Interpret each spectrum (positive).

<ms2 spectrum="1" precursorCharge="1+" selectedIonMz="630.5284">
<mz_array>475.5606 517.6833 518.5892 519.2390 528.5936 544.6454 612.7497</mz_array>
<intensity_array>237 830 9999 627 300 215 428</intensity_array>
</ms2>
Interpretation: Reads as inorganic or metal-containing ion. Observed at 38.4 min.

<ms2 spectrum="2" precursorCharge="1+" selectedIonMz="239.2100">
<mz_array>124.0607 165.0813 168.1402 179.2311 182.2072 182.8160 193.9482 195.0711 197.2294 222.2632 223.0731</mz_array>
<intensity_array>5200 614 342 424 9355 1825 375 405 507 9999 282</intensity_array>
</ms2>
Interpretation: Ion formula C14H27N2O+; adduct and structure open. This scan alone may not settle the call. Much of the strong signal is not assigned to this ion. Observed at 38.4 min.

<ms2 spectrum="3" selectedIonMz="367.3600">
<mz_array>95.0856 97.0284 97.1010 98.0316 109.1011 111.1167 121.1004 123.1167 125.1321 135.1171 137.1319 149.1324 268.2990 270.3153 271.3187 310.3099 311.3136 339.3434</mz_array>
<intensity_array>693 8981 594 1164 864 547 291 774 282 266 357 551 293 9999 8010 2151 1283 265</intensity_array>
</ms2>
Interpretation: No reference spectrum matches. No formula scored well. Fragments with one fitting formula: 149.1324 C11H17+, 123.1167 C9H15+, 111.1167 C8H15+, 109.1011 C8H13+, 97.1010 C7H13+, 97.0284 C5H5O2+, 95.0856 C7H11+. Observed at 38.4 min.

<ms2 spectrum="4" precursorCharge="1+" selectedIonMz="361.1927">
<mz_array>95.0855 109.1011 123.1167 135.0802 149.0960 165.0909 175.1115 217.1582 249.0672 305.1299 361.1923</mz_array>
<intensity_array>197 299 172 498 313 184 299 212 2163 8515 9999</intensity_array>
<annotation>"" "" "" "" "" "" "" "" "C13H14O3P+" "C17H22O3P+ loss of C4H8" "C21H30O3P+ (precursor)"</annotation>
</ms2>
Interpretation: Ion formula probably C21H30O3P+. Likely class: Benzene and substituted derivatives. Observed at 38.5 min.
Possible structures for C21H29O3P [M+H]+ (probability): CC(C)(C)c1ccc(OP(C)(=O)Oc2ccc(C(C)(C)C)cc2)cc1: 0.20; CC(C)(C)c1ccccc1OP(C)(=O)Oc1ccccc1C(C)(C)C (in silico): 0.04; other: 0.76

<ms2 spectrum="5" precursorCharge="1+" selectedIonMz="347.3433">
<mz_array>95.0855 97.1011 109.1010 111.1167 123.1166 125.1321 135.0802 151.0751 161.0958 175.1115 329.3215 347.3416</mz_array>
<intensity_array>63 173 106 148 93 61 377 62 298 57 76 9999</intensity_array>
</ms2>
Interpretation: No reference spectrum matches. No formula scored well. Fragments with one fitting formula: 125.1321 C9H17+, 123.1166 C9H15+, 111.1167 C8H15+, 109.1010 C8H13+, 97.1011 C7H13+, 95.0855 C7H11+. Observed at 38.5 min.

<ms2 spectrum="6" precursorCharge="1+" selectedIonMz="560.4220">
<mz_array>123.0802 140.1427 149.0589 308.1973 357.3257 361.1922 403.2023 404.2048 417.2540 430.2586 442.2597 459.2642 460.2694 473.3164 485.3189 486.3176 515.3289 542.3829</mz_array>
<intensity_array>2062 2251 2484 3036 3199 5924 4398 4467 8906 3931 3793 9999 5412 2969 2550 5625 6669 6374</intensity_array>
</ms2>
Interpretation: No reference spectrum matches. No formula scored well. Fragments with one fitting formula: 140.1427 C9H18N+. Observed at 38.6 min.

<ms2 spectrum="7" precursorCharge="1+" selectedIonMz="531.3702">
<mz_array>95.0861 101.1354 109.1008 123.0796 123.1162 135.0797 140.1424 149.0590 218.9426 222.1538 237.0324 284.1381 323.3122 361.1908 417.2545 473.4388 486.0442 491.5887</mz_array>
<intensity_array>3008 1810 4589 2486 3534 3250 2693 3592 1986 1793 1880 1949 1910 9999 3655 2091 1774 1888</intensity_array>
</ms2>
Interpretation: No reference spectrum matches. No formula scored well. Fragments with one fitting formula: 140.1424 C9H18N+, 123.1162 C9H15+, 109.1008 C8H13+, 95.0861 C7H11+. Observed at 38.6 min.

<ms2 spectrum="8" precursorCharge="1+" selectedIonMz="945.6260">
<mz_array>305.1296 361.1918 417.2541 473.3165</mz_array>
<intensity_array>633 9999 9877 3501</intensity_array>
<annotation>"C17H22O3P+" "" "" ""</annotation>
</ms2>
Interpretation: Ion formula probably C58H91O6P2+. This ion alone may not settle the call. Observed at 38.7 min.

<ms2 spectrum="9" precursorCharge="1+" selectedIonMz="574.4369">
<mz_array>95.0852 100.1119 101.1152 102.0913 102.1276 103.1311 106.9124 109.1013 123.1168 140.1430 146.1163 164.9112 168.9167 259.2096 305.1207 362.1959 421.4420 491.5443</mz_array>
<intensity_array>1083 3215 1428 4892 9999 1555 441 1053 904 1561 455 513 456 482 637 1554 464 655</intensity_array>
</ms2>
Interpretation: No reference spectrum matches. No formula scored well. Fragments with one fitting formula: 140.1430 C9H18N+, 123.1168 C9H15+, 109.1013 C8H13+, 102.1276 C6H16N+, 100.1119 C6H14N+, 95.0852 C7H11+. Observed at 38.8 min.

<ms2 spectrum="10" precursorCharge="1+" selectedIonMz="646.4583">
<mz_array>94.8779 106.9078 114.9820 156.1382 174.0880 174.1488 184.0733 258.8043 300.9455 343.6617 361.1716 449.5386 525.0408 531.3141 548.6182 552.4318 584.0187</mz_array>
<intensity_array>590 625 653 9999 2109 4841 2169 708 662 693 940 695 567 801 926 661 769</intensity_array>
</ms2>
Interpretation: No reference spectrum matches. No formula scored well. Fragments with one fitting formula: 174.1488 C9H20NO2+, 156.1382 C9H18NO+. Observed at 38.8 min.

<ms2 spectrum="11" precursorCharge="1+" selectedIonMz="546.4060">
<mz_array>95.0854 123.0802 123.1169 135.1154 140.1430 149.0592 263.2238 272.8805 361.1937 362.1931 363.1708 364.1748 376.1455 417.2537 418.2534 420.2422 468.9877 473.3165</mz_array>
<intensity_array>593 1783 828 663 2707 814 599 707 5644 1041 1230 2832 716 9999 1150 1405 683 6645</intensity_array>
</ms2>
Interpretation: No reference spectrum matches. No formula scored well. Fragments with one fitting formula: 140.1430 C9H18N+, 123.1169 C9H15+, 95.0854 C7H11+. Observed at 38.8 min.

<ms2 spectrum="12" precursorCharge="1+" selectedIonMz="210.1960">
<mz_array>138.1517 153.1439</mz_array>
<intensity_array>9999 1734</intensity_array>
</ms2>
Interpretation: Ion formula C12H24N3+; adduct and structure open. This scan alone may not settle the call. Much of the strong signal is not assigned to this ion. Observed at 38.9 min.

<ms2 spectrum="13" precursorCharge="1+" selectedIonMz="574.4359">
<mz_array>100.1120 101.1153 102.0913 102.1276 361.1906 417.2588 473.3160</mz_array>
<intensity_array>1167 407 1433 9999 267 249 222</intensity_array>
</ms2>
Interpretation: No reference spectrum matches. Ranked ion formulas (unconfirmed): C35H61NO3P+ (81% of fragment height). Fragments with one fitting formula: 102.1276 C6H16N+, 100.1120 C6H14N+. Observed at 38.9 min.

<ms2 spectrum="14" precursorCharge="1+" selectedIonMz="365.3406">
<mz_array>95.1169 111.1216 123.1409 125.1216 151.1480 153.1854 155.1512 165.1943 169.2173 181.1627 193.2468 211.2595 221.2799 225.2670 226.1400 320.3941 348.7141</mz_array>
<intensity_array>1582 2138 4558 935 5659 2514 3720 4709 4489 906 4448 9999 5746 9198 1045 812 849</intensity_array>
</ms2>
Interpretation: Ion formula C24H45O2+; adduct and structure open. This scan alone may not settle the call. Much of the strong signal is not assigned to this ion. Observed at 39.2 min.

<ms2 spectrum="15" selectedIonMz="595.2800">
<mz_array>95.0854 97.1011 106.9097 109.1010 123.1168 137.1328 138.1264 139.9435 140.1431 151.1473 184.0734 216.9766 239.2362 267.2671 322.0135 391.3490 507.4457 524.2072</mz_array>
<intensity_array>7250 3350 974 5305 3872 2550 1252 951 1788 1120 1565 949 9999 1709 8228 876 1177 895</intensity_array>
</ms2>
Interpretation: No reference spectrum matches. No formula scored well. Fragments with one fitting formula: 151.1473 C11H19+, 140.1431 C9H18N+, 137.1328 C10H17+, 123.1168 C9H15+, 109.1010 C8H13+, 97.1011 C7H13+, 95.0854 C7H11+. Observed at 39.3 min.

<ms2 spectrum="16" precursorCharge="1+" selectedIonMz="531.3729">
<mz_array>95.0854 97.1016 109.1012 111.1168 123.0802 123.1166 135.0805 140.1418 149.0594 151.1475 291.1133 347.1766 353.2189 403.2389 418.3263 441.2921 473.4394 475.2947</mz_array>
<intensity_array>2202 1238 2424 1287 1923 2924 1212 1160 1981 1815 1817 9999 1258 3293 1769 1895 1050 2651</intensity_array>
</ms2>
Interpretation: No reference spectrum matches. No formula scored well. Fragments with one fitting formula: 151.1475 C11H19+, 135.0805 C9H11O+, 123.1166 C9H15+, 111.1168 C8H15+, 109.1012 C8H13+, 97.1016 C7H13+, 95.0854 C7H11+. Observed at 39.3 min.

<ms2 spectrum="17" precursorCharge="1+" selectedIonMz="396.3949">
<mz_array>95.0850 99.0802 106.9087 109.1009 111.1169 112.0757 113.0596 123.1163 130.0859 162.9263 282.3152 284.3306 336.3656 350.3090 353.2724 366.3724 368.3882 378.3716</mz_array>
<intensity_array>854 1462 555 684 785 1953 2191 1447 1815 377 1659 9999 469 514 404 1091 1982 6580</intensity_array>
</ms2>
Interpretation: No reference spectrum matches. No formula scored well. Fragments with one fitting formula: 123.1163 C9H15+, 112.0757 C6H10NO+, 111.1169 C8H15+, 109.1009 C8H13+, 95.0850 C7H11+. Observed at 39.4 min.

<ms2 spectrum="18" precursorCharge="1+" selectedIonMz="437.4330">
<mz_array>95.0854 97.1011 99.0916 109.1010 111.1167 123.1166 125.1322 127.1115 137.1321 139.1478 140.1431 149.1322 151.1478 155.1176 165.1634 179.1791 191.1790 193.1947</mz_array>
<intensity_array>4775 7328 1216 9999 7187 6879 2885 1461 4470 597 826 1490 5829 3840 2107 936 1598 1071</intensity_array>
<annotation>"C7H11+" "C7H13+" "" "C8H13+" "C8H15+" "C9H15+" "C9H17+" "C8H15O+" "C10H17+" "C10H19+" "" "C11H17+" "C11H19+" "" "C12H21+" "C13H23+" "C14H23+" "C14H25+"</annotation>
</ms2>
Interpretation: C29H57O2+; most likely C29H56O2 as [M+H]+. No structure assigned. Observed at 39.4 min.

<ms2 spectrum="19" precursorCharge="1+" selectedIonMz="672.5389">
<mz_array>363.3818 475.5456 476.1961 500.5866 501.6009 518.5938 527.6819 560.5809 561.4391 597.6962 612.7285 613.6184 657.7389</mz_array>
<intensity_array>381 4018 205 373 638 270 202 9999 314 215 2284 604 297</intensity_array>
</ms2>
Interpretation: Reads as inorganic or metal-containing ion. This scan alone may not settle the call. Observed at 39.4 min.

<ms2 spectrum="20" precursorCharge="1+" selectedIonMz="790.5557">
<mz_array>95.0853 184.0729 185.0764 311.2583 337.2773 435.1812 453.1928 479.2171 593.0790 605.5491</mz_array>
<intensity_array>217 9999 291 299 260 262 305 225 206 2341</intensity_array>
<annotation>"" "C5H15NO4P+" "" "" "" "" "" "" "" "C39H73O4+"</annotation>
</ms2>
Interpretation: C42H81NO10P+; most likely C42H80NO10P as [M+H]+. No structure assigned. Likely class: Glycerophospholipids. Observed at 39.4 min.

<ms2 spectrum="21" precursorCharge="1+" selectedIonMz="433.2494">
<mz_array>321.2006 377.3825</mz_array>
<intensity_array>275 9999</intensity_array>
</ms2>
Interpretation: Ion formula probably C25H38O4P+. This scan alone may not settle the call. Much of the strong signal is not assigned to this ion. Observed at 39.7 min.

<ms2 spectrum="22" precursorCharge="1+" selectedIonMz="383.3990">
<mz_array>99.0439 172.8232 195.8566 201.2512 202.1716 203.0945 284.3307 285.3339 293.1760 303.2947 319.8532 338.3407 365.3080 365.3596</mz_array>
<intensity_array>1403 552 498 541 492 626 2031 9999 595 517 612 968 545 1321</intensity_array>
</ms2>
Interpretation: Ion formula probably C24H51N2O+. This scan alone may not settle the call. Observed at 39.7 min.

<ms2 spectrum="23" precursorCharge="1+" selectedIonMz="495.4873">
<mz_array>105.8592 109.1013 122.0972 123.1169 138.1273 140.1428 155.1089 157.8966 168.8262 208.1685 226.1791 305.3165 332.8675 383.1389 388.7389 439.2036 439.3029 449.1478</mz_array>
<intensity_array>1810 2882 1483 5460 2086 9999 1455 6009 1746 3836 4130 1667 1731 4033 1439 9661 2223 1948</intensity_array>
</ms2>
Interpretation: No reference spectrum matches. No formula scored well. Fragments with one fitting formula: 140.1428 C9H18N+, 138.1273 C9H16N+, 123.1169 C9H15+, 109.1013 C8H13+. Observed at 39.7 min.

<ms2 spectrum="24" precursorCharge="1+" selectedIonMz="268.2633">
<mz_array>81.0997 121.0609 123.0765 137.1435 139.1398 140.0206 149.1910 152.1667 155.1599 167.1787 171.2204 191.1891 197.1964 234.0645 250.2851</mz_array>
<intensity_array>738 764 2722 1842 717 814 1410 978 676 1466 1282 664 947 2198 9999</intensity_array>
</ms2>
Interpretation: Ion formula C17H34NO+; adduct and structure open. This scan alone may not settle the call. Much of the strong signal is not assigned to this ion. Observed at 39.8 min.

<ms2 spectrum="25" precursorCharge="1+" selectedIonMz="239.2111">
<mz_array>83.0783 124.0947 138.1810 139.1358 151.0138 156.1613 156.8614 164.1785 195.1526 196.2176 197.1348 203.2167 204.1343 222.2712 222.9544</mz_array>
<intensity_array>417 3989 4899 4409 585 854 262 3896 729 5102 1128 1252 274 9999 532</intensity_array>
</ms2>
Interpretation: Ion formula C14H27N2O+; adduct and structure open. This scan alone may not settle the call. Much of the strong signal is not assigned to this ion. Observed at 39.8 min.

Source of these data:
Species: Homo sapiens
Mass spectrometer: LTQ Orbitrap Velos
Study design: Lipidomics of primary human airway epithelial cells infected with icMERS-CoV or mock-infected, sampled over a 0-48 h time course. The study asks how the host lipid profile changes during coronavirus infection.
Run details: time: 12 h; method: lipidomics LC-MS/MS positive mode, HSS T3 column, LTQ Orbitrap Velos; material: primary human airway epithelial cells; treatment: mock infection
Title: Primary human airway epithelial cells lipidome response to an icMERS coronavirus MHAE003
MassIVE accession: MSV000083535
